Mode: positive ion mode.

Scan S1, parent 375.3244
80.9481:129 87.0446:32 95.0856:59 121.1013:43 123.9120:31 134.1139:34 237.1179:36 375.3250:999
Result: Best ion formula, uncertain: C23H44NaO2+. Another ion of the same compound would help confirm this. Observed at 333 s.

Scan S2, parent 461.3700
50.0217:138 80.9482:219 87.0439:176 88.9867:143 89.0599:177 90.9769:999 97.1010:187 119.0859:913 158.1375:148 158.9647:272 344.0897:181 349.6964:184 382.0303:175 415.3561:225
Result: By mass alone: 119.0859 C9H11+, 97.1010 C7H13+, 89.0599 C4H9O2+. Observed at 333 s.

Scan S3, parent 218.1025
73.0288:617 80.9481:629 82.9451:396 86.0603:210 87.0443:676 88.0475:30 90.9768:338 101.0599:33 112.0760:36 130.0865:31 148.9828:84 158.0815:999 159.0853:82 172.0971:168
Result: Mass differences fit CH2O2 to 172.0971, C2H4O2 to 158.0815, C5H8O4 to 86.0603. C9H16NO5+; most likely C9H15NO5 as [M+H]+. No structure assigned. Observed at 332 s.
Ranked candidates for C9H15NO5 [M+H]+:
0.11 2-[2-acetyloxyethyl(formyl)amino]ethyl acetate, CC(=O)OCCN(C=O)CCOC(C)=O
0.89 none of these

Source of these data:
MS platform: Q Exactive
Sample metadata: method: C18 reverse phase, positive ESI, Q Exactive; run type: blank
Tags: SEED, untargeted metabolomics, fecal
